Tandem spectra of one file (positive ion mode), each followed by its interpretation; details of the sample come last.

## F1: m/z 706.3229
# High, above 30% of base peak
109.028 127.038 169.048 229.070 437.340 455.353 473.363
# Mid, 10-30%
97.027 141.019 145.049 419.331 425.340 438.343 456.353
By mass alone: 109.028 C6H5O2+. No confident formula. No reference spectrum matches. Retention time: 4.9 min.

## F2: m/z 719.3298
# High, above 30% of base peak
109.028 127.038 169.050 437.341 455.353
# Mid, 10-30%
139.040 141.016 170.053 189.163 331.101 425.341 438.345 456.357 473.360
By mass alone: 109.028 C6H5O2+. No confident formula. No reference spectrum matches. Retention time: 5.1 min.

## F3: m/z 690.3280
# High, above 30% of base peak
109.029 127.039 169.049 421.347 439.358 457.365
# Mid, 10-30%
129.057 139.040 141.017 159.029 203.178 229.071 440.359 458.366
[2M+NH4]+ of C20H20N2O3; best candidate, uncertain: COc1cc(C=CC(=O)NCCc2c[nH]c3ccccc23)ccc1O. Another ion of the same compound would help confirm this. Retention time: 5.2 min.

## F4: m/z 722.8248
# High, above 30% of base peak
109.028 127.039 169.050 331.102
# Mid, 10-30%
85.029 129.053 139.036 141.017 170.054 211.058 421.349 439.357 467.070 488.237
By mass alone: 127.039 C6H7O3+, 109.028 C6H5O2+, 85.029 C4H5O2+. No confident formula. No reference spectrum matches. Retention time: 5.4 min.

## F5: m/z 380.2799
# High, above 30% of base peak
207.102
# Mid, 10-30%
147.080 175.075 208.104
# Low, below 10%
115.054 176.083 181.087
Best ion formula, uncertain: C22H38NO4+. Retention time: 5.6 min.

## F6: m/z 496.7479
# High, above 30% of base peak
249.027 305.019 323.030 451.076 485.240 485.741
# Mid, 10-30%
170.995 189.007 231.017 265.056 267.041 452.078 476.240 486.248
No confident formula. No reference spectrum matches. Retention time: 5.9 min.

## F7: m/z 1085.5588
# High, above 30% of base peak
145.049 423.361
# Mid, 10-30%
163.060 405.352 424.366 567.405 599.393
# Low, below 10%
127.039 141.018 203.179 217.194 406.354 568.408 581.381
[M+H]+ of C54H84O22; probably CC1=C(O)C(=O)CC(OC2CC(C)(C)CC3C4=CCC5C6(C)CCC(OC7OC(C(=O)O)C(O)C(O)C7OC7OC(CO)C(O)C(O)C7OC7OC(CO)C(O)C(O)C7O)C(C)(CO)C6CCC5(C)C4(C)CCC23C)O1 or a near isomer. Likely class: Prenol lipids. Retention time: 6.0 min.
Chance of each structure for C54H84O22 [M+H]+: CC1=C(O)C(=O)CC(OC2CC(C)(C)CC3C4=CCC5C6(C)CCC(OC7OC(C(=O)O)C(O)C(O)C7OC7OC(CO)C(O)C(O)C7OC7OC(CO)C(O)C(O)C7O)C(C)(CO)C6CCC5(C)C4(C)CCC23C)O1: 70%; CC1=C(O)C(=O)CC(OC23CCC(C)(C)CC2C2=CCC4C5(C)CCC(OC6OC(C(=O)O)C(O)C(O)C6OC6OC(CO)C(O)C(O)C6OC6OC(CO)C(O)C(O)C6O)C(C)(CO)C5CCC4(C)C2(C)CC3C)O1: 7%; something else: 23%

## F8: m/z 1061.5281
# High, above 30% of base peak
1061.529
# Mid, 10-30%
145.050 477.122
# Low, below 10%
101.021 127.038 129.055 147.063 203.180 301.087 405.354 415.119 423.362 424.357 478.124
[M+Na]+ of C53H82O20; a weak lead is 3-Rha(1-2)Ara(1-2)GluA-22-DDMP Soyasaponenol B (NMR), CC1=C(O)C(=O)CC(OC2CC(C)(C)CC3C4=CCC5C6(C)CCC(OC7OC(C(=O)O)C(O)C(O)C7OC7OCC(O)C(O)C7OC7OC(C)C(O)C(O)C7O)C(C)(CO)C6CCC5(C)C4(C)CCC23C)O1 or something close to it. Retention time: 6.2 min.
Chance of each structure for C53H82O20 [M+Na]+: 3-Rha(1-2)Ara(1-2)GluA-22-DDMP Soyasaponenol B (NMR), CC1=C(O)C(=O)CC(OC2CC(C)(C)CC3C4=CCC5C6(C)CCC(OC7OC(C(=O)O)C(O)C(O)C7OC7OCC(O)C(O)C7OC7OC(C)C(O)C(O)C7O)C(C)(CO)C6CCC5(C)C4(C)CCC23C)O1: 41%; something else: 59%

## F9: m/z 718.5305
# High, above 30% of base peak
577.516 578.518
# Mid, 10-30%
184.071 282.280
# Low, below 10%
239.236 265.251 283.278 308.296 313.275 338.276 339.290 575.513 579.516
Best ion formula, uncertain: C35H76NO13+. The call may need more than this one scan. Retention time: 7.9 min.

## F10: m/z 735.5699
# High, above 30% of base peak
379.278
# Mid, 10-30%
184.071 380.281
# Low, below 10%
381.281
Best ion formula, uncertain: C42H80NaO8+. A better scan would help confirm this. Much of the strong signal is not assigned to this ion. Retention time: 8.6 min.

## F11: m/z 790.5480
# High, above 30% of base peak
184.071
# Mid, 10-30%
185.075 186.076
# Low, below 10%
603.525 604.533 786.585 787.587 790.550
Best ion formula, uncertain: C42H79NO10P+. The selected precursor is its M+2 isotope peak. Retention time: 9.1 min.

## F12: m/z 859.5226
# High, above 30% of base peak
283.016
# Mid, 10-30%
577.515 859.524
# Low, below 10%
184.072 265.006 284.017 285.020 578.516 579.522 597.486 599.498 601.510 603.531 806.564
Probably PI 34:2, C43H79O13P, as [M+Na]+. The selected precursor is its M+2 isotope peak. Retention time: 9.2 min.

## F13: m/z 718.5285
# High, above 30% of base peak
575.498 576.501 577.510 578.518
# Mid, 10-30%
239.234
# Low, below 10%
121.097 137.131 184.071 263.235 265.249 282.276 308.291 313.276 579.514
Precursor loses C2H8NO4P to 577.510. Ion formula C39H75NO8P+; adduct and structure open. The selected precursor is its M+2 isotope peak. Retention time: 9.4 min.

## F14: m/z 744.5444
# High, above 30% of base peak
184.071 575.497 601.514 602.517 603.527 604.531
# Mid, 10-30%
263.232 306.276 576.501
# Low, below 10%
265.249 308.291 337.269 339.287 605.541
Best ion formula, uncertain: C41H77NO8P+. The selected precursor is its M+2 isotope peak. Retention time: 9.6 min.

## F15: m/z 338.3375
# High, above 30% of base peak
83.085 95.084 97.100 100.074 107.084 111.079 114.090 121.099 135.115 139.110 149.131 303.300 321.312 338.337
Precursor loses H2O + NH3 to 303.300. By mass alone: 97.100 C7H13+, 83.085 C6H11+. No confident formula. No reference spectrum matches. Retention time: 9.7 min.

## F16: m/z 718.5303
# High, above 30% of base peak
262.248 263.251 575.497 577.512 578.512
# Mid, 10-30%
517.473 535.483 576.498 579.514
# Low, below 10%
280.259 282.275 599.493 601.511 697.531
Precursor loses C2H8NO4P to 577.512. Best ion formula, uncertain: C39H75NO8P+. The selected precursor is its M+2 isotope peak. Retention time: 9.9 min.

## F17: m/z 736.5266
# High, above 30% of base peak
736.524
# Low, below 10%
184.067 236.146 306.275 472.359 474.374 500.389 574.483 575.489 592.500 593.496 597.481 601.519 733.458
Best ion formula, uncertain: C42H75NO7P+. A better scan would help confirm this. Retention time: 9.9 min.

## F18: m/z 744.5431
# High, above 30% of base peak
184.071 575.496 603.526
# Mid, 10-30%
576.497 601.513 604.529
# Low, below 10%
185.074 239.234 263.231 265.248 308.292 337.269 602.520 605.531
Best ion formula, uncertain: C41H77NO8P+. The selected precursor is its M+2 isotope peak. Retention time: 10.0 min.

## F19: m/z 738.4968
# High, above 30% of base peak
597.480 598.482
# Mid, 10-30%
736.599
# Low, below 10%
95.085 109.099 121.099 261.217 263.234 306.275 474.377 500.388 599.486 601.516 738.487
A weak lead: PE 36:6, C41H70NO8P, [M+H]+. The selected precursor is its M+2 isotope peak. Retention time: 10.1 min.

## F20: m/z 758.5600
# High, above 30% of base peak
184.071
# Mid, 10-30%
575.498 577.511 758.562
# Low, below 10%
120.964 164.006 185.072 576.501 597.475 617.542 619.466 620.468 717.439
Best ion formula, uncertain: C42H79NO8P+. The selected precursor is its M+2 isotope peak. Retention time: 10.1 min.

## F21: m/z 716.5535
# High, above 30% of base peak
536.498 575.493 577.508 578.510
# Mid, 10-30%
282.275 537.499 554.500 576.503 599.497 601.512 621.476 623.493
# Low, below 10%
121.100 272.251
Precursor loses C6H10O5 to 554.500. By mass alone: 121.100 C9H13+. No confident formula. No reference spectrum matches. Retention time: 10.2 min.

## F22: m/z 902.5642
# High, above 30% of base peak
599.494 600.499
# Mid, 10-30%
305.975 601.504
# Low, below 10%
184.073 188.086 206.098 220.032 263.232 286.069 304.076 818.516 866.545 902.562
Likely formula C47H82NO13P ([M+H]+, ion C47H83NO13P+). The selected precursor is its M+2 isotope peak. Retention time: 10.2 min.

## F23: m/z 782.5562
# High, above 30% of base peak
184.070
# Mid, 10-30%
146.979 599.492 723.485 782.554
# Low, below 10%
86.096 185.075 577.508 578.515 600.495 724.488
Best ion formula, uncertain: C44H79NO8P+. The selected precursor is its M+2 isotope peak. Retention time: 10.6 min.

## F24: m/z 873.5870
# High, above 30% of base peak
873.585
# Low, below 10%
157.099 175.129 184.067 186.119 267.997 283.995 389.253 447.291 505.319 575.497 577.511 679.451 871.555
No confident formula. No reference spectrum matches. Retention time: 10.7 min.

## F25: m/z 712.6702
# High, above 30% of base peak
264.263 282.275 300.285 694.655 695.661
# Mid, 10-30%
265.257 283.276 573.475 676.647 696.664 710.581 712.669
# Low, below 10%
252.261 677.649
Precursor loses 2 H2O to 676.647. No confident formula. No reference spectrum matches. Retention time: 11.0 min.

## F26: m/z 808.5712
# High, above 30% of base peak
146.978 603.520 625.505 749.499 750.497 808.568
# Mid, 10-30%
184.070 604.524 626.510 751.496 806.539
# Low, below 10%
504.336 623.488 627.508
Precursor loses C3H9N to 749.499. Best ion formula, uncertain: C46H81NO8P+. The selected precursor is its M+2 isotope peak. Retention time: 11.0 min.

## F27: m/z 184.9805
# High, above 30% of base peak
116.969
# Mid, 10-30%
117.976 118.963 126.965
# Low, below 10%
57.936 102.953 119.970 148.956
Reads as inorganic or metal-containing ion. Retention time: 11.9 min.

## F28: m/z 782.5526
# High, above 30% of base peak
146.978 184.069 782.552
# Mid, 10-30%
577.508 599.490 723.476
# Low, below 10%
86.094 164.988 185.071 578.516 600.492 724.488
Precursor loses C3H9N to 723.476. Best ion formula, uncertain: C42H80NNaO8P+. The selected precursor is its M+2 isotope peak. Retention time: 12.2 min.

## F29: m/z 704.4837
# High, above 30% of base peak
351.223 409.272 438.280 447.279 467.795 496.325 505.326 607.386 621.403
Best ion formula, uncertain: C37H71NO9P+. A better scan would help confirm this. Retention time: 12.3 min.

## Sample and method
Source given for the study: food metagenome
Acquired on: maXis
Study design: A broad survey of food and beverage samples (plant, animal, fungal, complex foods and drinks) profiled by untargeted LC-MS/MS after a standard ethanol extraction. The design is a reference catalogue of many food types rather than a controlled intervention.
Run details: method: C18 reverse phase UHPLC, ESI positive, Bruker maXis impact HD; setting: solid material, frozen; material: Soybean_derived_products; extract: ethanol-water (19:1); food category: food_source_plant
Data set: GFOP - Food - Beverage - Data set 1
